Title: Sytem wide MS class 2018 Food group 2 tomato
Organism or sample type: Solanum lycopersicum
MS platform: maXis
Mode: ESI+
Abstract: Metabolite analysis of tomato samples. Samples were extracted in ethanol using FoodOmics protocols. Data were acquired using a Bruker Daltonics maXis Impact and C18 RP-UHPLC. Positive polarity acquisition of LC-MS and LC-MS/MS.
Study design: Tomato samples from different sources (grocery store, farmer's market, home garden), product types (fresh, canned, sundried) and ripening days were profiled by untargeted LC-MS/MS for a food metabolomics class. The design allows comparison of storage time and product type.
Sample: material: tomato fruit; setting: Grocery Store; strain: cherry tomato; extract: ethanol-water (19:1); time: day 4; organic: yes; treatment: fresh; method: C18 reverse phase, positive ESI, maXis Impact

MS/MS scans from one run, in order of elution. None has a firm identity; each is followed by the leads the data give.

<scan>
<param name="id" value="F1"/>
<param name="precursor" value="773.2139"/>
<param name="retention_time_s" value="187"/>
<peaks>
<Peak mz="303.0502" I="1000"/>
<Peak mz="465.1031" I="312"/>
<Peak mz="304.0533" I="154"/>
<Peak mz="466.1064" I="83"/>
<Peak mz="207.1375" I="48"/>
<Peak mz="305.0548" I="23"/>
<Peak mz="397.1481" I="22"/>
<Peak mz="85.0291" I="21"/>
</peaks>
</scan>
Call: [M+H]+ of C33H40O21; a weak lead is CC1OC(OCC2OC(Oc3cc(O)c4c(=O)c(OC5OC(CO)C(O)C(O)C5O)c(-c5ccc(O)c(O)c5)oc4c3)C(O)C(O)C2O)C(O)C(O)C1O or something close to it.
Fragment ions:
  207.1375 C13H19O2+
  303.0502 C15H11O7+
  465.1031 C21H21O12+

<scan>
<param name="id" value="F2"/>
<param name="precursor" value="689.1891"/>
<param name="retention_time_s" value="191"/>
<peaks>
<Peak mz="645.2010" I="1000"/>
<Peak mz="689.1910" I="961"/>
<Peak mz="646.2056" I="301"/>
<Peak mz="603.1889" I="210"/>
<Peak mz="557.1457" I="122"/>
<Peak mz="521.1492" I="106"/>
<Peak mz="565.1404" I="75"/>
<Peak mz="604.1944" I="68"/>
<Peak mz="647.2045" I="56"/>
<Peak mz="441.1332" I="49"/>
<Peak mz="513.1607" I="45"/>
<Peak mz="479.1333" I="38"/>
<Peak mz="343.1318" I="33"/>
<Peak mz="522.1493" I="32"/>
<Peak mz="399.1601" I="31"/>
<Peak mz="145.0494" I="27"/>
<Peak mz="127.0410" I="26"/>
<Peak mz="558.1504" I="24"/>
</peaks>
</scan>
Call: Likely formula C27H38O19 ([M+Na]+, ion C27H38NaO19+).
Fragment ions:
  513.1607 C23H29O13+
  557.1457 C22H30NaO15+
  565.1404 C22H29O17+
  603.1889 C24H36NaO16+
  645.2010 C26H38NaO17+
  689.1910 precursor

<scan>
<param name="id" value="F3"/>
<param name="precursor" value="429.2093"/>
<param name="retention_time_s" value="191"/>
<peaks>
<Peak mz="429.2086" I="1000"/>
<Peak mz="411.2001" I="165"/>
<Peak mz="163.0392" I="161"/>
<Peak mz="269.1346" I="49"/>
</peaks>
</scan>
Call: Likely formula C19H34O9 ([M+Na]+, ion C19H34NaO9+). A better scan would help confirm this.
Fragment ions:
  163.0392 C9H7O3+
  269.1346 C12H22NaO5+
  411.2001 C19H32NaO8+
  429.2086 precursor

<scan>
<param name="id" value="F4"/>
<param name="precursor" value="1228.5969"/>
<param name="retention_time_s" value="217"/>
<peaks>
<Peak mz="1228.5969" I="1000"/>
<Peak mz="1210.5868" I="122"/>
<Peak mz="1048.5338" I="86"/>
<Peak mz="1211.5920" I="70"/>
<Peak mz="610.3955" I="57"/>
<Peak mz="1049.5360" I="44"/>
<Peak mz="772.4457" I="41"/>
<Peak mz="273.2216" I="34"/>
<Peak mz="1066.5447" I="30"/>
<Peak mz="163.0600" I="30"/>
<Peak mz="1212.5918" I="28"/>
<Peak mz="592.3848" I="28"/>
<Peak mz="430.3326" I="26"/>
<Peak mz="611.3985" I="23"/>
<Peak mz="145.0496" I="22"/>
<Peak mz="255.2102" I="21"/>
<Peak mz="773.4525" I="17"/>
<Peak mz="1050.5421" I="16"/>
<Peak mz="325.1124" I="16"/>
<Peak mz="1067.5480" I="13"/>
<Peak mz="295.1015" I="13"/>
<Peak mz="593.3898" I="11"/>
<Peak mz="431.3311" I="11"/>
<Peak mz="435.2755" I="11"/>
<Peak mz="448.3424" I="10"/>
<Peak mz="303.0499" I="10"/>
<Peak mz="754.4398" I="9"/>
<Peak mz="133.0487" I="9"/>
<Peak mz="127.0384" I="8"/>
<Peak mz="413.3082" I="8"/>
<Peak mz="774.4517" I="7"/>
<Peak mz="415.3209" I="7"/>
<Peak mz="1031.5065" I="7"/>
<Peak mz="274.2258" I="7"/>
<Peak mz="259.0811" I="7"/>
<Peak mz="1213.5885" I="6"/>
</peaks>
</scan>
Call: Likely formula C56H93NO28 ([M+H]+, ion C56H94NO28+).
Structure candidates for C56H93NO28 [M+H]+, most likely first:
  CC1C2NCC(COC3OC(CO)C(O)C(O)C3O)CC2(O)OC2CC3C4CCC5CC(OC6OC(CO)C(OC7OC(CO)C(O)C(OC8OCC(O)C(O)C8O)C7OC7OC(CO)C(O)C(O)C7O)C(O)C6O)CCC5(C)C4CCC3(C)C21: 0.07
  CC1C2C(CC3C4CCC5CC(OC6OC(CO)C(OC7OC(CO)C(O)C(OC8OCC(O)C(O)C8O)C7OC7OC(CO)C(O)C(O)C7O)C(O)C6O)CCC5(C)C4CCC32C)OC12NCC(COC1OC(CO)C(O)C(O)C1O)CC2O (in silico): 0.03
  something else: 0.90
Fragment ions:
  127.0384 C6H7O3+
  133.0487 C5H9O4+
  145.0496 C6H9O4+
  163.0600 C6H11O5+
  255.2102 C19H27+
  259.0811 C11H15O7+
  273.2216 C19H29O+
  295.1015 C11H19O9+
  303.0499 C15H11O7+
  325.1124 C12H21O10+
  415.3209 C27H43O3+
  430.3326 C27H44NO3+
  431.3311 C31H43O+
  435.2755 C25H39O6+
  448.3424 C27H46NO4+
  754.4398 C32H68NO18+
  772.4457 C39H66NO14+
  773.4525 C36H69O17+
  1031.5065 C50H79O22+
  1048.5338 C50H82NO22+
  1049.5360 C47H85O25+
  1066.5447 C50H84NO23+
  1210.5868 C56H92NO27+
  1211.5920 C56H93NO27+•
  1228.5969 precursor

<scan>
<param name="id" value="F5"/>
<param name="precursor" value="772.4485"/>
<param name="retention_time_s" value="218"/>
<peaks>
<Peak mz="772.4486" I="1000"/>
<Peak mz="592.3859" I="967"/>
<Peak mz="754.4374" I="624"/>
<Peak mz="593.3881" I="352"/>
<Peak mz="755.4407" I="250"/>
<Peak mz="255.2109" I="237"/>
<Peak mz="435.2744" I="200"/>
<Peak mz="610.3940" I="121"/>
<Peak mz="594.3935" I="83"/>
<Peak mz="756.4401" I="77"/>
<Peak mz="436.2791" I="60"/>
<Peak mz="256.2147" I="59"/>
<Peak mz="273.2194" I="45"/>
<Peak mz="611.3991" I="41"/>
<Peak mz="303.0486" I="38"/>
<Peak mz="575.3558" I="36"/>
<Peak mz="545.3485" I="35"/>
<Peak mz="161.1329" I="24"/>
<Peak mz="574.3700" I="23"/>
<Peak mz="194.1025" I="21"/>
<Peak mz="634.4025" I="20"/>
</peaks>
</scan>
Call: Likely formula C39H65NO14 ([M+H]+, ion C39H66NO14+). Class: Steroids and steroid derivatives.
Fragment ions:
  255.2109 C19H27+
  435.2744 C25H39O6+
  592.3859 C33H54NO8+
  610.3940 C33H56NO9+
  754.4374 C39H64NO13+
  772.4486 precursor

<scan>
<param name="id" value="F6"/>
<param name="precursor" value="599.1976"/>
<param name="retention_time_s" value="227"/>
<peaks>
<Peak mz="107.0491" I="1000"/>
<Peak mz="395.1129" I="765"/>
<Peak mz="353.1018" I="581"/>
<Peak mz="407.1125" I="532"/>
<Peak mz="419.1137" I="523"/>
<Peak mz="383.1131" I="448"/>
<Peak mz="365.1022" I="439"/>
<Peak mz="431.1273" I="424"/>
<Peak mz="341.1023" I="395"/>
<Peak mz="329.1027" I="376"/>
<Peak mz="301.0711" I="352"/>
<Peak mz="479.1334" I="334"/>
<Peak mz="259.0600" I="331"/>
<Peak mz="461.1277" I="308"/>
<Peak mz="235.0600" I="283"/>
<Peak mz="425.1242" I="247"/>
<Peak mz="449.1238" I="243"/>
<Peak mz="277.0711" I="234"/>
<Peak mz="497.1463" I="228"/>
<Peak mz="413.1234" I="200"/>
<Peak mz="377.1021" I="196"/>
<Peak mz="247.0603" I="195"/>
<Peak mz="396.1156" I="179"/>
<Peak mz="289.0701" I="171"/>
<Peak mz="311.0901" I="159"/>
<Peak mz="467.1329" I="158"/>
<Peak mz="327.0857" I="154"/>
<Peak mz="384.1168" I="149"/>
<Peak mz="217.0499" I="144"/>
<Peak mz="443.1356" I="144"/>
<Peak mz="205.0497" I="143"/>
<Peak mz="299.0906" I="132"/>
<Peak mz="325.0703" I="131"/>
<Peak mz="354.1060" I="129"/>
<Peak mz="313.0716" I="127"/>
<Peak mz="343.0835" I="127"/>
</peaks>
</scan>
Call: [M+H]+ of C27H34O15, probably Phloretin + C-Hex, C-Hex, O=C(CCc1ccc(O)cc1)c1c(O)c(C2OC(CO)C(O)C(O)C2O)c(O)c(C2OC(CO)C(O)C(O)C2O)c1O. Class: Linear 1,3-diarylpropanoids.
Structure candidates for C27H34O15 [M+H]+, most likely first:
  Phloretin + C-Hex, C-Hex, O=C(CCc1ccc(O)cc1)c1c(O)c(C2OC(CO)C(O)C(O)C2O)c(O)c(C2OC(CO)C(O)C(O)C2O)c1O: 0.76
  O=C(CCc1cc(C2OC(CO)C(O)C(O)C2O)c(O)c(C2OC(CO)C(O)C(O)C2O)c1)c1c(O)cc(O)cc1O: 0.04
  something else: 0.20
Fragment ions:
  107.0491 C7H7O+ hydroxybenzyl
  205.0497 C11H9O4+
  217.0499 C12H9O4+
  235.0600 C12H11O5+
  247.0603 C13H11O5+
  259.0600 C14H11O5+
  277.0711 C14H13O6+
  289.0701 C15H13O6+
  299.0906 C17H15O5+
  301.0711 C16H13O6+
  311.0901 C18H15O5+
  313.0716 C17H13O6+
  325.0703 C18H13O6+
  327.0857 C18H15O6+
  329.1027 C18H17O6+
  341.1023 C19H17O6+
  419.1137 C24H19O7+
  449.1238 C25H21O8+
  461.1277 C19H25O13+
  467.1329 C25H23O9+
  479.1334 C26H23O9+

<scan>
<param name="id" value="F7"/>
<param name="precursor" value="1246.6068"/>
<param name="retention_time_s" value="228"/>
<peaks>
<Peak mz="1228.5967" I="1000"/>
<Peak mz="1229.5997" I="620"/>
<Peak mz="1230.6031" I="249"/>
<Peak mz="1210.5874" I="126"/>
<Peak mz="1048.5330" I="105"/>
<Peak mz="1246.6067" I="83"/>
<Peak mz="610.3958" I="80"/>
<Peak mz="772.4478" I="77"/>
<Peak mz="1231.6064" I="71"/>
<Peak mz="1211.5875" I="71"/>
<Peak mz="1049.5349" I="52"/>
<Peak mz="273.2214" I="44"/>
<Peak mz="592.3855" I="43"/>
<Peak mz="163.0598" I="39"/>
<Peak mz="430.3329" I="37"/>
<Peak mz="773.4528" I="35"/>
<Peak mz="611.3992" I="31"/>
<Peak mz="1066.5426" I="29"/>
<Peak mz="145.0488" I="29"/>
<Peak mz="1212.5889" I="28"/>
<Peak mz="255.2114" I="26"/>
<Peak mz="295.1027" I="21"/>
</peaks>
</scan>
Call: Tentative composition C56H96NO29+. Another ion of the same compound would help confirm this.
Fragment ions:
  273.2214 C19H29O+
  772.4478 C39H66NO14+
  1210.5874 C56H92NO27+
  1228.5967 C56H94NO28+
  1229.5997 C56H95NO28+•
  1246.6067 precursor

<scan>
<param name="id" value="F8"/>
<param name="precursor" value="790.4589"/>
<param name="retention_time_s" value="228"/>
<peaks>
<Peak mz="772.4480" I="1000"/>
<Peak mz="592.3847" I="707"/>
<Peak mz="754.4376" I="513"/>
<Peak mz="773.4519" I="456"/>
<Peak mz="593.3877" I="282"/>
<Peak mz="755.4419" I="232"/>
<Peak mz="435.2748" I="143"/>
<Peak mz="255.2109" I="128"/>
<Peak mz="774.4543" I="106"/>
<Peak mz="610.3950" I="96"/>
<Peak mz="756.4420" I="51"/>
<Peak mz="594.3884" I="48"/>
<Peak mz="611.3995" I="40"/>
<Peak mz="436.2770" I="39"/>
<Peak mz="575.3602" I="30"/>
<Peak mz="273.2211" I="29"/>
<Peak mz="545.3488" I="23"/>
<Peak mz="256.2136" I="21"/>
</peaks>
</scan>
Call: Neutral losses: H2O to 772.4480, 2 H2O to 754.4376.
